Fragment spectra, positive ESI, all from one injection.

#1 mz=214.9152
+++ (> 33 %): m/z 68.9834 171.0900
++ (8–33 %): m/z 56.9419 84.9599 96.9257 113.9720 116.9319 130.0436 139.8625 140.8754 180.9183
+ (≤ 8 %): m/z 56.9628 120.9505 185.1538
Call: Likely inorganic or metal-containing ion. RT = 239 s

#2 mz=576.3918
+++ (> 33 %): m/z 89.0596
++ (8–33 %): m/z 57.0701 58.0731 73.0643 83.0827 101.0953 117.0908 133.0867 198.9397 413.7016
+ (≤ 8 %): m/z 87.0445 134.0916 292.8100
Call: Tentatively CCCCOCCOCCOCCOCCOCCOCCOCCOCCOCCOCCOCCO (C26H54O12, [M+NH4]+). Class: Organooxygen compounds. RT = 239 s.
Assigned peaks: 133.0867 C6H13O3+; 117.0908 C6H13O2+; 101.0953 C6H13O+; 89.0596 C4H9O2+; 87.0445 C4H7O2+; 73.0643 C4H9O+; 57.0701 C4H9+
Candidates for C26H54O12 [M+NH4]+, with the chance of each: CCCCOCCOCCOCCOCCOCCOCCOCCOCCOCCOCCOCCO: 63%; none of these: 37%

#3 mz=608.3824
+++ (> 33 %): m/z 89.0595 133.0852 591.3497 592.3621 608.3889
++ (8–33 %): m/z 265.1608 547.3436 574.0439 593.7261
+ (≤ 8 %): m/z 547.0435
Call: [M+NH4]+ of C26H54O14, probably HO-PEG13-OH, OCCOCCOCCOCCOCCOCCOCCOCCOCCOCCOCCOCCOCCO. RT = 238 s.
Assigned peaks: 608.3889 C26H58NO14+ precursor; 133.0852 C6H13O3+ (*CCOCCOCCO); 89.0595 C4H9O2+ (*CCOCCO)
Candidates for C26H54O14 [M+NH4]+, with the chance of each: HO-PEG13-OH, OCCOCCOCCOCCOCCOCCOCCOCCOCCOCCOCCOCCOCCO: 83%; none of these: 17%

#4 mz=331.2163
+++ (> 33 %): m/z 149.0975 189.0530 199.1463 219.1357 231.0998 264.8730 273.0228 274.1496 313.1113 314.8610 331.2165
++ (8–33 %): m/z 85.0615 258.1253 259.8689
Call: Tentative composition C23H27N2+. A better scan would help confirm this. Much of the strong signal is not assigned to this ion. RT = 240 s

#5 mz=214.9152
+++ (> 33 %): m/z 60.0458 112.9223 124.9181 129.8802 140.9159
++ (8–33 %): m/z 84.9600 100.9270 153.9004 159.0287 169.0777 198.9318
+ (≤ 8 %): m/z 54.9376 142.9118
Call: Likely inorganic or metal-containing ion. RT = 239 s

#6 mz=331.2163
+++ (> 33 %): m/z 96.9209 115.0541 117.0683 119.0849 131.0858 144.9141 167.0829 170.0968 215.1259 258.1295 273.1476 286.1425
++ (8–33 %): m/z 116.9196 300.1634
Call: Tentative composition C23H27N2+. Much of the strong signal is not assigned to this ion. RT = 240 s

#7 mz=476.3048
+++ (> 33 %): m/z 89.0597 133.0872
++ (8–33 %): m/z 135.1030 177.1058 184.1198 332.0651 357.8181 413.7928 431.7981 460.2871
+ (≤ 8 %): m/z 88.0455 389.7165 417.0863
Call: [M+NH4]+ of C20H42O11, probably decaethylene glycol, OCCOCCOCCOCCOCCOCCOCCOCCOCCOCCO. RT = 239 s

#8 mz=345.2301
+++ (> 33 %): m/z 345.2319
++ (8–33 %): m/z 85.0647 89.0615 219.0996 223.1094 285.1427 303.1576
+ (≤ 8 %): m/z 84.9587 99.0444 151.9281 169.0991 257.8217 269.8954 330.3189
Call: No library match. No confident formula. Fragments with one fitting formula: 99.0444 C5H7O2+, 85.0647 C5H9O+. RT = 240 s

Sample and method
Species: Tolypocladium inflatum
Mass spectrometer: 6545 Q-TOF LC/MS
Preparation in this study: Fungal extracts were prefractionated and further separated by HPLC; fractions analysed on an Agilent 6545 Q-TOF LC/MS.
Study design: Prefractions and HPLC fractions from four Tolypocladium fungal species were analysed by LC-MS and molecular networking to find peptaibols and related peptides such as tolypocladamide. The runs include methanol blanks and successive fractionation steps of T. inflatum.
Dataset: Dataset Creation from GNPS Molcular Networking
